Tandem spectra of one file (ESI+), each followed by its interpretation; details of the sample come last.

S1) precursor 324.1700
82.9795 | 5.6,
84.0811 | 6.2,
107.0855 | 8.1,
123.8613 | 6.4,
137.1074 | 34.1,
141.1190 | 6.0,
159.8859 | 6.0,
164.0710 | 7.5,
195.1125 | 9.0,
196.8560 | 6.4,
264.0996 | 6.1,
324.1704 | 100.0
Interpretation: Ion C19H22N3O2+, likely [M+H]+ of C19H21N3O2; structure open. Observed at 3.1 min.
Assigned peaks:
84.0811: C5H10N+
107.0855: C8H11+
137.1074: C8H13N2+
164.0710: C9H10NO2+
195.1125: C10H15N2O2+
324.1704: C19H22N3O2+ (precursor)

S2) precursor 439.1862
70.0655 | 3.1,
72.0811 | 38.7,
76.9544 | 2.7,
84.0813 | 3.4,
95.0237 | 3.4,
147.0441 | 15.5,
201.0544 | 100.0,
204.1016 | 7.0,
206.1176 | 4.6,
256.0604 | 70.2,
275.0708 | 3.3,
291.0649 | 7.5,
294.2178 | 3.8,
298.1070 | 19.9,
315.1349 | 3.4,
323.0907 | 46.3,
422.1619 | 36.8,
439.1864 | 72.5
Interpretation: Ion C24H27N2O6+, likely [M+H]+ of C24H26N2O6; structure open. Observed at 3.0 min.
Assigned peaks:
72.0811: C4H10N+
147.0441: C9H7O2+
201.0544: C12H9O3+
204.1016: C12H14NO2+
206.1176: C12H16NO2+
256.0604: C14H10NO4+
291.0649: C18H11O4+
298.1070: C17H16NO4+
323.0907: C19H15O5+
422.1619: C24H24NO6+ loss of NH3
439.1864: C24H27N2O6+ (precursor)

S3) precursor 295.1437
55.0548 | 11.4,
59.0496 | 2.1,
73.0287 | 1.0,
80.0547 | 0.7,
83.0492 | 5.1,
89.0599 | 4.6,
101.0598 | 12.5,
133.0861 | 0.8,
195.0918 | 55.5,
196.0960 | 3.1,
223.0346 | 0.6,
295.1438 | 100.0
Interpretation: Tentatively 5-(2-phenylbenzimidazol-1-yl)pentanoic acid, O=C(O)CCCCn1c(-c2ccccc2)nc2ccccc21 (C18H18N2O2, [M+H]+). Observed at 3.0 min.
Assigned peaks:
55.0548: C4H7+
83.0492: C5H7O+
101.0598: C5H9O2+
195.0918: C13H11N2+
295.1438: C18H19N2O2+ (precursor)
Structure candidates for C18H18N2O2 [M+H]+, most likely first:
0.62 5-(2-phenylbenzimidazol-1-yl)pentanoic acid, O=C(O)CCCCn1c(-c2ccccc2)nc2ccccc21
0.03 5-(acridin-9-ylamino)pentanoic acid, O=C(O)CCCCNc1c2ccccc2nc2ccccc12
0.35 other

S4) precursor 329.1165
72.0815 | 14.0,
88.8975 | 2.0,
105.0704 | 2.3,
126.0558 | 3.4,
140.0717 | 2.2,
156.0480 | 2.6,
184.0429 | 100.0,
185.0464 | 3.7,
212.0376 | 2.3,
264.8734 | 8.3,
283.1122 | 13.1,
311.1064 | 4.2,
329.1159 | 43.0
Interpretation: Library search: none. Tentative formulas, best first: C14H21N2O5S+ 0.60. Top candidate: [M+H]+ of C14H20N2O5S. Assuming C14H21N2O5S+: main product ions: 311.1064 C14H19N2O4S+, 283.1122 C13H19N2O3S+, 184.0429 C8H10NO2S+, 72.0815 C4H10N+. Mass differences fit CH2O2 to 283.1122. Observed at 3.1 min.

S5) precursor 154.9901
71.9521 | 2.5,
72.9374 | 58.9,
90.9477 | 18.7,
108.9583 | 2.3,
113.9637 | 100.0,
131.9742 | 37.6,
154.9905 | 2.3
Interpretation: Reads as inorganic or metal-containing ion. Observed at 3.2 min.

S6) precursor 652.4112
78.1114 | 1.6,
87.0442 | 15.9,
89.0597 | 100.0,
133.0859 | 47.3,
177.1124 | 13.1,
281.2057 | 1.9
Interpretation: [M+NH4]+ of C28H58O15, probably HO-PEG14-OH, OCCOCCOCCOCCOCCOCCOCCOCCOCCOCCOCCOCCOCCOCCO. Class: Organooxygen compounds. Observed at 3.1 min.
Assigned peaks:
87.0442: C4H7O2+
89.0597: C4H9O2+
133.0859: C6H13O3+
177.1124: C8H17O4+
Structure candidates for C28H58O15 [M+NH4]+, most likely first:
0.86 HO-PEG14-OH, OCCOCCOCCOCCOCCOCCOCCOCCOCCOCCOCCOCCOCCOCCO
0.14 other

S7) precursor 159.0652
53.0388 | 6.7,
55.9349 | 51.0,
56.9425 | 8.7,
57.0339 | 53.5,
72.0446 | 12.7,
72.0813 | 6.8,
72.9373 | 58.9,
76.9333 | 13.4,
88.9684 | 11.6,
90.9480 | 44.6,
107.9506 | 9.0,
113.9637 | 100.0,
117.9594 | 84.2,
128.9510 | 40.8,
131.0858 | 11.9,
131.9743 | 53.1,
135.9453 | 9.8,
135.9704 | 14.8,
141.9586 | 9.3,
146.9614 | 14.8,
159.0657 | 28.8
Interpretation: Best ion formula, uncertain: C7H11O4+. A better scan would help confirm this. Some main peaks are unassigned, so the spectrum may be mixed. Observed at 3.3 min.

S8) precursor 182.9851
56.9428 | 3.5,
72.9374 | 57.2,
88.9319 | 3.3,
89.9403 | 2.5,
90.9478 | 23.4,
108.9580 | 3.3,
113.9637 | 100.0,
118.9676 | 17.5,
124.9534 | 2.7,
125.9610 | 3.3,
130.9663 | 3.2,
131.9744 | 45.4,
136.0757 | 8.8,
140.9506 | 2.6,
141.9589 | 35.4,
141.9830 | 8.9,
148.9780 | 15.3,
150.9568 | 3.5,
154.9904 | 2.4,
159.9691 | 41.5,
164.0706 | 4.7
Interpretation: Reads as inorganic or metal-containing ion. Observed at 3.1 min.

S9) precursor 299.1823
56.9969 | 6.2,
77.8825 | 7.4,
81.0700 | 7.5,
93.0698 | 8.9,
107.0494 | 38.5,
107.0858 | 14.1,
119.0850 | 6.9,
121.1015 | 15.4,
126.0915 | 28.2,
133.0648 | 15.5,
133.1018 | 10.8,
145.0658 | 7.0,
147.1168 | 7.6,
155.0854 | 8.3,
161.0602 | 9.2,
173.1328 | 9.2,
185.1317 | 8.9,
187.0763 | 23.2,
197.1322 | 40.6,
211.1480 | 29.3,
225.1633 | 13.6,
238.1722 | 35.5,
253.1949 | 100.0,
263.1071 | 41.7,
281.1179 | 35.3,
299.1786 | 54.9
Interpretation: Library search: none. Formula: undetermined. Low-mass fragments fit 173.1328 C13H17+, 155.0854 C12H11+, 147.1168 C11H15+, 133.1018 C10H13+, 121.1015 C9H13+, 119.0850 C9H11+, 107.0858 C8H11+, 93.0698 C7H9+, 81.0700 C6H9+, 56.9969 C2HO2+. Observed at 3.3 min.

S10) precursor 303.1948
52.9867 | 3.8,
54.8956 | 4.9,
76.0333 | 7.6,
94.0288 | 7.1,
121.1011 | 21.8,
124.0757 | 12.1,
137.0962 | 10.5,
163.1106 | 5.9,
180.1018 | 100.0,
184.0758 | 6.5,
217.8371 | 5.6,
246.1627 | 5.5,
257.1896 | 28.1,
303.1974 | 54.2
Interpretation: Composition C19H27O3+; not identified further. A better scan would help confirm this. Observed at 3.1 min.

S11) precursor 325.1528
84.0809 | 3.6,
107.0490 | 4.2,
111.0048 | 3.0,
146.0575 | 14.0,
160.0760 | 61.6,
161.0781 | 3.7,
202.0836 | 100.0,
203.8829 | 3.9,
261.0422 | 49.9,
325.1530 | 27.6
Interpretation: Best ion formula, uncertain: C17H22N2NaO3+. A better scan would help confirm this. Observed at 3.2 min.
Assigned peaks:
107.0490: C7H7O+
146.0575: C7H9NNaO+
160.0760: C10H10NO+
202.0836: C10H13NNaO2+
325.1530: C17H22N2NaO3+ (precursor)

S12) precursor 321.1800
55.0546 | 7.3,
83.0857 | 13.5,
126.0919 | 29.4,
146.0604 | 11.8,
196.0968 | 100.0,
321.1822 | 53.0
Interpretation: Best ion formula, uncertain: C17H25N2O4+. Observed at 3.2 min.
Assigned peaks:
55.0546: C4H7+
83.0857: C6H11+
126.0919: C7H12NO+
146.0604: C9H8NO+
196.0968: C10H14NO3+
321.1822: C17H25N2O4+ (precursor)
Structure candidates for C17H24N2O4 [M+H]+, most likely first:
0.27 N,1-dicyclohexyl-2,4,5-trioxopyrrolidine-3-carboxamide, O=C(NC1CCCCC1)C1C(=O)C(=O)N(C2CCCCC2)C1=O
0.73 other

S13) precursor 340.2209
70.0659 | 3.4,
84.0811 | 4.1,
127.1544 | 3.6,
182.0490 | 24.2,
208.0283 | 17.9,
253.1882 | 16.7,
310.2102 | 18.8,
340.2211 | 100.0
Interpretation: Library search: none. Formula: undetermined. Mass differences fit CH2O to 310.2102. Low-mass fragments fit 84.0811 C5H10N+, 70.0659 C4H8N+. Observed at 3.1 min.

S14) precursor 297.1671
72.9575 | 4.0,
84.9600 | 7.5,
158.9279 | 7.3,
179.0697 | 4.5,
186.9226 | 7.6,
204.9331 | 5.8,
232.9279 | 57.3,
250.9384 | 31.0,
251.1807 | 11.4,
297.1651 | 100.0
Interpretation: Reads as inorganic or metal-containing ion. Observed at 3.4 min.

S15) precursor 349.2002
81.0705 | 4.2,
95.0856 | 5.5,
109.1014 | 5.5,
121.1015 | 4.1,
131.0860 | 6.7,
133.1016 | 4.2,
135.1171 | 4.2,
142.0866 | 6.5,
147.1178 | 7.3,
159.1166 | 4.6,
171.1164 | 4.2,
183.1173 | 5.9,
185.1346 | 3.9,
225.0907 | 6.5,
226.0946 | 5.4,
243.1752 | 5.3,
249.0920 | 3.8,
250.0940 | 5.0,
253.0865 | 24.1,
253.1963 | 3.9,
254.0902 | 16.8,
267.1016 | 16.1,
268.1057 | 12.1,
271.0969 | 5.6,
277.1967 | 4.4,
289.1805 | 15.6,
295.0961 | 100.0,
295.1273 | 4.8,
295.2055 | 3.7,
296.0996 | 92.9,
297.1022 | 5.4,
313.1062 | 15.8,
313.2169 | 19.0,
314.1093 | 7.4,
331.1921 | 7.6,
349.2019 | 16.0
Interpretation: Composition C20H29O5+; not identified further. A better scan would help confirm this. Some main peaks are unassigned, so the spectrum may be mixed. Observed at 3.4 min.

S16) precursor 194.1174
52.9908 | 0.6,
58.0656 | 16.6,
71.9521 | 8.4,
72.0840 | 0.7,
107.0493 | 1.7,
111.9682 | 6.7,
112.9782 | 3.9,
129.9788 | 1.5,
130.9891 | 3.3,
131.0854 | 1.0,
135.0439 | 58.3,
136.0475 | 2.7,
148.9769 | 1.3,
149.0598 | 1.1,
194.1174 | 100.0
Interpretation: Ion C11H16NO2+, likely [M]+ of C11H16NO2; structure open. Observed at 3.1 min.
Assigned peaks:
58.0656: C3H8N+
135.0439: C8H7O2+ loss of C3H9N
194.1174: C11H16NO2+ (precursor)
Structure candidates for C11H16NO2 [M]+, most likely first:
0.48 (4-carboxyphenyl)methyl-trimethylazanium, C[N+](C)(C)Cc1ccc(C(=O)O)cc1
0.03 (3-carboxyphenyl)methyl-trimethylazanium, C[N+](C)(C)Cc1cccc(C(=O)O)c1
0.49 other

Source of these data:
Organism or sample type: Rattus norvegicus
Mass spectrometer: Q Exactive
Preparation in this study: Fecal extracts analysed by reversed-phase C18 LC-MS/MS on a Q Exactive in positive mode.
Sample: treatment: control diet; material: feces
Dataset: ONR Primary - Rat - fecal
MassIVE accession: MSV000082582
